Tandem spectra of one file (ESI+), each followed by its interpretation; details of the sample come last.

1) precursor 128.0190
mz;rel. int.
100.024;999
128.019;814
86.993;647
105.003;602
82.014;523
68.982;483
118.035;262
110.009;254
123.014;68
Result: Probably not a sample metabolite as such: magnesium adduct ion, MgC3H6NO3+. (p = 0.73). RT 14 s.

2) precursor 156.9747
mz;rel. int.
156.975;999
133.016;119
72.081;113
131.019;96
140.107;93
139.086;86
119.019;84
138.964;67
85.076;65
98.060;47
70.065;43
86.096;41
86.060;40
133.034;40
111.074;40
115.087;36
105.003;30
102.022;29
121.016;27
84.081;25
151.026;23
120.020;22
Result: Neutral losses: H2O to 138.964. Formula: undetermined. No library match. RT 21 s.

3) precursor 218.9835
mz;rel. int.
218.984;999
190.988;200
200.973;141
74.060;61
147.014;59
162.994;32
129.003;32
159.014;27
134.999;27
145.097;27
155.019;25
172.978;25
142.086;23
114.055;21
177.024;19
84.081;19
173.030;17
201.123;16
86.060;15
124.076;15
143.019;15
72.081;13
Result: Neutral losses: H2O to 200.973, CO to 190.988, CH2O2 to 172.978. Tentative composition C7H4N2NaO3S+. This spectrum alone may not be enough to confirm it. (p = 0.69). RT 17 s.

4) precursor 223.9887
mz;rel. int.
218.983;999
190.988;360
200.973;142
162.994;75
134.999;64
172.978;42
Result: Likely metal adduct ion. (p = 0.58). RT 14 s.

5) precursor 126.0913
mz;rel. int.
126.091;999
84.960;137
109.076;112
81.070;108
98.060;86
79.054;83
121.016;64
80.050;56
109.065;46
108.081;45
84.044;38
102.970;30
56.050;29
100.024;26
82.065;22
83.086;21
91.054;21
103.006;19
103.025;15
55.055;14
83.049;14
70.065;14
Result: Neutral losses: NH3 to 109.065, C2H4 to 98.060, CH3NO to 81.070, C2H6O to 80.050. Ion C7H12NO+, likely [M+H]+ of C7H11NO; structure open. (p = 0.77). RT 18 s.
Chance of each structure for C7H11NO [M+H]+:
3-Quinuclidone, O=C1CN2CCC1CC2 (0.15)
2,3,3a,4,5,6-hexahydrofuro[3,2-b]pyridine, C1=C2OCCC2NCC1 (0.04)
something else (0.81)

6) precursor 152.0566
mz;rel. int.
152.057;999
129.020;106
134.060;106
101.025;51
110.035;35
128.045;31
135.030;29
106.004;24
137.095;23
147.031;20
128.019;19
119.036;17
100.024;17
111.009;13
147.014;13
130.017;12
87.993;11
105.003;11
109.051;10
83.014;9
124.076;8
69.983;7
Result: Neutral losses: NH3 to 135.030. The ion is C5H6N5O+. RT 18 s.

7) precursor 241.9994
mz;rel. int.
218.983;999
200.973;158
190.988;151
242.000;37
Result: Likely inorganic or metal-containing ion. (p = 0.80). RT 17 s.

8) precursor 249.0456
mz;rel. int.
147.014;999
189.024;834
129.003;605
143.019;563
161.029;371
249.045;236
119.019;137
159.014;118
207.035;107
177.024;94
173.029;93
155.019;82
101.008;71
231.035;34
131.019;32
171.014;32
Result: Neutral losses: C2H2O to 207.035, C2H4O2 to 189.024. Formula: undetermined. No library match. RT 19 s.

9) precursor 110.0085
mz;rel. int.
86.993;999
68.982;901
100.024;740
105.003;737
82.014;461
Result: Probably not a sample metabolite as such: magnesium adduct ion, MgC3H4NO2+. (p = 0.97). RT 14 s.

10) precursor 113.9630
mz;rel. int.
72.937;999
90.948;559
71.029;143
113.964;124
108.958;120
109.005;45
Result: Probably not a sample metabolite as such: iron adduct ion, FeC2H4NO+. (p = 0.97). RT 14 s.

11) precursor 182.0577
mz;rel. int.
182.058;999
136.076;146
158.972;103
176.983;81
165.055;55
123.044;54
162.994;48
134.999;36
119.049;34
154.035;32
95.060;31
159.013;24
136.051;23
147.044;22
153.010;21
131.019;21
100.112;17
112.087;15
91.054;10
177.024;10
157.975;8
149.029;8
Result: Tentative composition C7H13KNO2+. Another ion of the same compound would help confirm this. RT 20 s.

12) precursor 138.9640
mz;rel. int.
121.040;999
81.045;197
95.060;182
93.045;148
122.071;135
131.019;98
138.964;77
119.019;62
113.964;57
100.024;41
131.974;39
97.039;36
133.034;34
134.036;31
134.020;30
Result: Likely inorganic or metal-containing ion. A better scan would help confirm this. (p = 0.78). RT 20 s.

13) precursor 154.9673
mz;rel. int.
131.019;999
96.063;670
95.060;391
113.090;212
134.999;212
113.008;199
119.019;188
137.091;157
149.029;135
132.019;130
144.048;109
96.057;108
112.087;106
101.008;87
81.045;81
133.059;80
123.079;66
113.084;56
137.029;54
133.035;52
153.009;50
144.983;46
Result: Formula: undetermined. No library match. RT 15 s.

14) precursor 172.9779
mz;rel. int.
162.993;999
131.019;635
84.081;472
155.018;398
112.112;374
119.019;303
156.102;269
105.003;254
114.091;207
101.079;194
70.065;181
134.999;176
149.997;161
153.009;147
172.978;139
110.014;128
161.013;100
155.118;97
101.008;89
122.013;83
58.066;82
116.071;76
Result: Formula: undetermined. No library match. RT 15 s.

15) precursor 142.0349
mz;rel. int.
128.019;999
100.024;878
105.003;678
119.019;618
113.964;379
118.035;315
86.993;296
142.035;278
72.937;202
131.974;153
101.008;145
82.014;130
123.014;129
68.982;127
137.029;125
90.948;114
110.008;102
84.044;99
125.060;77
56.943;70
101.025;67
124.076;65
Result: Neutral losses: CH4O to 110.008, C2H2O to 100.024, C2H4O2 to 82.014. Formula: undetermined. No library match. RT 21 s.

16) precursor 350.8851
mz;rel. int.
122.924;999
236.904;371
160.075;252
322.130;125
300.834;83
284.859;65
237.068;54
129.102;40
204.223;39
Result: Likely inorganic or metal-containing ion. A better scan would help confirm this. (p = 0.78). RT 16 s.

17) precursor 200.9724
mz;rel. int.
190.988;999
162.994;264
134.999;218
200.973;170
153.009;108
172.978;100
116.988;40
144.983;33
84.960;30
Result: Probably not a sample metabolite as such: calcium adduct ion, CaC8H3NO3+. (p = 0.93). RT 13 s.

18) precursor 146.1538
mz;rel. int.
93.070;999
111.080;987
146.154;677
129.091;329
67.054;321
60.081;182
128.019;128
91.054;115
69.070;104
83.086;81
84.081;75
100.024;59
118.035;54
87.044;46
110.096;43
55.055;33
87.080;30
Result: Tentative composition C8H20NO+. RT 20 s.

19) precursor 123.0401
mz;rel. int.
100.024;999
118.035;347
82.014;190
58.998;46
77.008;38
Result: Probably not a sample metabolite as such: magnesium adduct ion, MgC4H7N2O+. (p = 0.89). RT 15 s.

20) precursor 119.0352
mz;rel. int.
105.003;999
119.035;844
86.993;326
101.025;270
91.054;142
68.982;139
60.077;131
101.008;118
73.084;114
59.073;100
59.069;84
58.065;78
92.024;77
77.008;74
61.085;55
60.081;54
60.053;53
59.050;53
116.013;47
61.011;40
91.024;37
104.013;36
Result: Tentative composition C5H3N4+. Another ion of the same compound would help confirm this. RT 17 s.

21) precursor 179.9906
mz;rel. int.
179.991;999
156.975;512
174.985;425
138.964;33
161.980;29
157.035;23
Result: Likely inorganic or metal-containing ion. (p = 0.80). RT 18 s.

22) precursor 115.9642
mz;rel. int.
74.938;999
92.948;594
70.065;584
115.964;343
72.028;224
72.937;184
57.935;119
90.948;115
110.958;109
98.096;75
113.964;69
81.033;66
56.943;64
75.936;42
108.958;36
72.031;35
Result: Probably not a sample metabolite as such: nickel adduct ion, NiC2H4NO+. A better scan would help confirm this. (p = 0.76). RT 14 s.

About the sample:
Source given for the study: environmental samples
MS platform: Q Exactive
Method: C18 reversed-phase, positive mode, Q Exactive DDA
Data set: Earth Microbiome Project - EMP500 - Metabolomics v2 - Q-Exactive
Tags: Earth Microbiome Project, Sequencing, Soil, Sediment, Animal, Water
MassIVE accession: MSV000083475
